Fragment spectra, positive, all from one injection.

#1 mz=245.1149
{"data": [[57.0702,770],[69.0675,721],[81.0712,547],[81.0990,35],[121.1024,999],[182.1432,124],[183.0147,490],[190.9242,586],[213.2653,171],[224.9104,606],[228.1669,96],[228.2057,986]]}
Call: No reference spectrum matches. No confident formula. Observed at 881 s.

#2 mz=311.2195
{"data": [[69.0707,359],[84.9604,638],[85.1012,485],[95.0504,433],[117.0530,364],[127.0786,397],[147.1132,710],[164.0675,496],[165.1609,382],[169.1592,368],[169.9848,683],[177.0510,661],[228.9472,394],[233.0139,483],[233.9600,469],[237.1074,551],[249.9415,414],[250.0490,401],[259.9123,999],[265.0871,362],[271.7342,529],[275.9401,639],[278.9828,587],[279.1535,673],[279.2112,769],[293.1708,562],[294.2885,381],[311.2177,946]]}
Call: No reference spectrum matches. No confident formula. Precursor loses C6H10O4 to 165.1609. Observed at 883 s.

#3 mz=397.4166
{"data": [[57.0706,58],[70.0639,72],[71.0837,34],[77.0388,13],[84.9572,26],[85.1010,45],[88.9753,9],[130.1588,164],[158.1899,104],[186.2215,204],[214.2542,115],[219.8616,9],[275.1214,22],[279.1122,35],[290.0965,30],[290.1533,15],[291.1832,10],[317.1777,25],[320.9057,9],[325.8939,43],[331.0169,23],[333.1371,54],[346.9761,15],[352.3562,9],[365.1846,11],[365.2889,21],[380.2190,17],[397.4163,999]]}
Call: Ion formula probably C25H53N2O+. (p = 0.90). Observed at 883 s.
Assigned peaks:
- m/z 57.0706 C4H9+
- m/z 77.0388 C6H5+
- m/z 85.1010 C6H13+
- m/z 130.1588 C8H20N+
- m/z 158.1899 C10H24N+
- m/z 186.2215 C12H28N+
- m/z 214.2542 C14H32N+
- m/z 352.3562 C23H46NO+ (loss of C2H7N)
- m/z 397.4163 precursor
Chance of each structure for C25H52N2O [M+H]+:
- 0.20 1,3-didodecylurea, CCCCCCCCCCCCNC(=O)NCCCCCCCCCCCC
- 0.04 1-decyl-3-tetradecylurea, CCCCCCCCCCCCCCNC(=O)NCCCCCCCCCC
- 0.04 tetracosylurea, CCCCCCCCCCCCCCCCCCCCCCCCNC(N)=O
- 0.72 not listed

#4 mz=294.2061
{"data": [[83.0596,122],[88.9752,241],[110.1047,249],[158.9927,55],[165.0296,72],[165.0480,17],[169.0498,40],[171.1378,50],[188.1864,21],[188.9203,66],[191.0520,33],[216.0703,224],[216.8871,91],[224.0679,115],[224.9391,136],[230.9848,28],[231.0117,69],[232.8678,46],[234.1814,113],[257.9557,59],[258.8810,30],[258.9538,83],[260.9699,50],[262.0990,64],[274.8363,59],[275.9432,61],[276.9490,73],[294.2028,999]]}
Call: Composition C15H29NNaO3+; not identified further. This ion alone may not settle the call. Observed at 883 s.

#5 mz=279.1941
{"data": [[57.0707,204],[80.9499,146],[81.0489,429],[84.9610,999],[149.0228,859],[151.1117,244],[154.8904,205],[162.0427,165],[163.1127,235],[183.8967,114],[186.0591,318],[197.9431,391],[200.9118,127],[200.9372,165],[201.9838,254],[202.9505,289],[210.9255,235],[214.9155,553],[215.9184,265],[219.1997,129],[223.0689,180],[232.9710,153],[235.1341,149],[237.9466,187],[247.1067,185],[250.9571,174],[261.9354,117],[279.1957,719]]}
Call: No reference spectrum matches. No confident formula. Observed at 884 s.

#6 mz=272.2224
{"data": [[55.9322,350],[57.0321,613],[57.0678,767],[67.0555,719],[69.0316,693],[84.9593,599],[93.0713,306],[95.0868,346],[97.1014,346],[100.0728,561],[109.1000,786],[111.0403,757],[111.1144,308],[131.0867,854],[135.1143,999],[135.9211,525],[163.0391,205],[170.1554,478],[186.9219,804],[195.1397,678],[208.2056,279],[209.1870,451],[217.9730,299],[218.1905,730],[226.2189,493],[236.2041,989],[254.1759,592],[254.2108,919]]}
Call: Composition C15H30NO3+; not identified further. Observed at 886 s.

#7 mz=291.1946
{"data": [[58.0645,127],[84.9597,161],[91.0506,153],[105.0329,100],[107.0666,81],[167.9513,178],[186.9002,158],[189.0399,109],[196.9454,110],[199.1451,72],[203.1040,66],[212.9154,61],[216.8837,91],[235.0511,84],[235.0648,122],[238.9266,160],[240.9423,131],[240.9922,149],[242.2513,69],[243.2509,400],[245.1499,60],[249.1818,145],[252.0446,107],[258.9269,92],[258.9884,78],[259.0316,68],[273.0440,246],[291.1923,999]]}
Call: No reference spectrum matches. No confident formula. Precursor loses C2H2O to 249.1818. Observed at 887 s.

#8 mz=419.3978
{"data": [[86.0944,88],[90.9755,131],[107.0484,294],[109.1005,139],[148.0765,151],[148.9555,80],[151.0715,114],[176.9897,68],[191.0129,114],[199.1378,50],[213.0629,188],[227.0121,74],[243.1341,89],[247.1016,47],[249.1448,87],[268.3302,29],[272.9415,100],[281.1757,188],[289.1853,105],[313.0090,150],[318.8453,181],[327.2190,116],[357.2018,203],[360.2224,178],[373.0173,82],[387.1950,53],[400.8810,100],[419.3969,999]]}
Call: Ion formula probably C25H52N2NaO+. This ion alone may not settle the call. Observed at 887 s.

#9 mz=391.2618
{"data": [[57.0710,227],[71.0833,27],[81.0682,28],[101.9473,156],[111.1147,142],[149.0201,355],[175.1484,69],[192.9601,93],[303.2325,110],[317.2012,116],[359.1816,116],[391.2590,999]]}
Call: Composition C25H36NaO2+; not identified further. This ion alone may not settle the call. Observed at 888 s.

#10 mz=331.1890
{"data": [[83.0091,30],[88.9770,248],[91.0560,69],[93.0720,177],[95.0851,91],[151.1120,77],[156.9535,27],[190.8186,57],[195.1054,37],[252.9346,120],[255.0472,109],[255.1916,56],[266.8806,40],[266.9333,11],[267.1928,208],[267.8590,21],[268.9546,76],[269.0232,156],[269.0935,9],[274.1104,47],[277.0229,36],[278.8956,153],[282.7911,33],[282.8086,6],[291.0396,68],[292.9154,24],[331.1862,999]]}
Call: Ion formula probably C18H28NaO4+. Observed at 888 s.

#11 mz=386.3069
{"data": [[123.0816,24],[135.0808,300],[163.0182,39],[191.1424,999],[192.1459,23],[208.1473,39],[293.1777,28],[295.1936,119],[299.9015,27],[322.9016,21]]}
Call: Tentatively 2,2'-Methylenebis(6-tert-butyl-4-ethylphenol), CCc1cc(Cc2cc(CC)cc(C(C)(C)C)c2O)c(O)c(C(C)(C)C)c1 (C25H36O2, [M+NH4]+). Likely class: Benzene and substituted derivatives. (p = 0.64). Observed at 889 s.
Assigned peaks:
- m/z 135.0808 C9H11O+
- m/z 191.1424 C13H19O+
Chance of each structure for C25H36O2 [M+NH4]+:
- 0.64 2,2'-Methylenebis(6-tert-butyl-4-ethylphenol), CCc1cc(Cc2cc(CC)cc(C(C)(C)C)c2O)c(O)c(C(C)(C)C)c1
- 0.16 COc1c(Cc2cc(C)cc(C(C)(C)C)c2OC)cc(C)cc1C(C)(C)C
- 0.20 not listed

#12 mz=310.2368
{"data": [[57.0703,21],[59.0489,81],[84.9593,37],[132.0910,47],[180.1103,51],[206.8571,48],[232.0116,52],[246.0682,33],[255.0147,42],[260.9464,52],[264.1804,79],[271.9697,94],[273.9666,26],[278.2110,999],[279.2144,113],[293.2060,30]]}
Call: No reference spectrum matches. Tentative formulas, best first: C18H32NO3+ (score 0.09, explains 32%). Precursor loses CH4O to 278.2110. Observed at 890 s.

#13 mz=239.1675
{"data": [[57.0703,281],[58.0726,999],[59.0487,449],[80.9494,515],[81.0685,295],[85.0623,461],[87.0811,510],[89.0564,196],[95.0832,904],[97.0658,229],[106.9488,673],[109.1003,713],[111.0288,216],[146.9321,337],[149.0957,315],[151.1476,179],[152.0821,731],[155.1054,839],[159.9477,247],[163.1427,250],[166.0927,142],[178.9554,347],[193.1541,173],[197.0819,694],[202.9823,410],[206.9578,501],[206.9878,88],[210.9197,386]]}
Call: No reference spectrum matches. No confident formula. Observed at 891 s.

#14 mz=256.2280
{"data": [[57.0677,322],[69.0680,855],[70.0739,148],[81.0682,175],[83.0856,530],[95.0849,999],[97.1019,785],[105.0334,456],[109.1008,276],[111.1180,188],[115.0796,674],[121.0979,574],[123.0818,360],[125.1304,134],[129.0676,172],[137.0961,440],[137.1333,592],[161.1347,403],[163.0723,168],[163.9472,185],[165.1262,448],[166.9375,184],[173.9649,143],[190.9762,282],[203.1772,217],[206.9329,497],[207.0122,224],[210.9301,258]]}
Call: Composition C15H30NO2+; not identified further. Observed at 891 s.

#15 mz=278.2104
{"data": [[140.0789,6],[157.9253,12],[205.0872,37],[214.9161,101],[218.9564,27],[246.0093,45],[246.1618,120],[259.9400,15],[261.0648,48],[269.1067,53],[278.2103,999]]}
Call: Composition C15H29NNaO2+; not identified further. This ion alone may not settle the call. Observed at 891 s.

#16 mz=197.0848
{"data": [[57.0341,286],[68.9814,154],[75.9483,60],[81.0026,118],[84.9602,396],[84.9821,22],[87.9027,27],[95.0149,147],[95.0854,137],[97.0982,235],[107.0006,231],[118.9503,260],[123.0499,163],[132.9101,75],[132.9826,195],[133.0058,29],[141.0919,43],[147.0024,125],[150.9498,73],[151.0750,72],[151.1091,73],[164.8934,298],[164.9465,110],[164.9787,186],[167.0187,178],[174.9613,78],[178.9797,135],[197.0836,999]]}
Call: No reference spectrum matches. No confident formula. Observed at 894 s.

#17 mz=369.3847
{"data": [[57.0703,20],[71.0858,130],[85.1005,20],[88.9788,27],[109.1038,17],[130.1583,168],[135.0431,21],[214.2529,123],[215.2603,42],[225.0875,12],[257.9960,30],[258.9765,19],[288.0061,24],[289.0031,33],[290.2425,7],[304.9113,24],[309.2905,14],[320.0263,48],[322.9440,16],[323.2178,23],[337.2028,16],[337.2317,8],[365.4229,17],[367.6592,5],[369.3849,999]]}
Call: Ion formula probably C23H49N2O+. (p = 0.80). Observed at 894 s.
Assigned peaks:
- m/z 57.0703 C4H9+
- m/z 71.0858 C5H11+
- m/z 85.1005 C6H13+
- m/z 130.1583 C8H20N+
- m/z 214.2529 C14H32N+
- m/z 369.3849 precursor

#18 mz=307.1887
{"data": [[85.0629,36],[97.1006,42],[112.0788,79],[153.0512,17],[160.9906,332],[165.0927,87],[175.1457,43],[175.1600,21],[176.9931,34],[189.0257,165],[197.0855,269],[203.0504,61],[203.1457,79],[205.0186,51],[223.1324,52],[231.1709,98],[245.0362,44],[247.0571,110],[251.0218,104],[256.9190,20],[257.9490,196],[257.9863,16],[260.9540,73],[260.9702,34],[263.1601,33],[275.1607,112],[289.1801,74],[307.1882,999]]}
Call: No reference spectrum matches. No confident formula. Precursor loses CH4O to 275.1607, C5H8O4 to 175.1457. Observed at 895 s.

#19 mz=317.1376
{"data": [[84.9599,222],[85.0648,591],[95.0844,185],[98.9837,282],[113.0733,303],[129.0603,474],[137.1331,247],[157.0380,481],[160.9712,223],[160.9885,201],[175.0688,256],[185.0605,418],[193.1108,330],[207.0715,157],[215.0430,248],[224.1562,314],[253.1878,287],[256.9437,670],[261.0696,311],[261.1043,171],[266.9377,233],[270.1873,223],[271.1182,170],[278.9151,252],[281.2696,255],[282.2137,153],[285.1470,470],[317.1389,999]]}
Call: Ion formula probably C16H22NaO5+. This spectrum alone may not be enough to confirm it. Much of the strong signal is not assigned to this ion. Observed at 895 s.

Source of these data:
Mass spectrometer: 6545 Q-TOF LC/MS
Study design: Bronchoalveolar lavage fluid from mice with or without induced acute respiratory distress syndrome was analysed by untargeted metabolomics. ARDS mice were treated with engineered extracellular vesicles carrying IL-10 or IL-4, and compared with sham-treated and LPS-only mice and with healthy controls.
Run type: blank
Title: Untargeted metabolomics of mice BALF (treatment of ARDS with EVs)
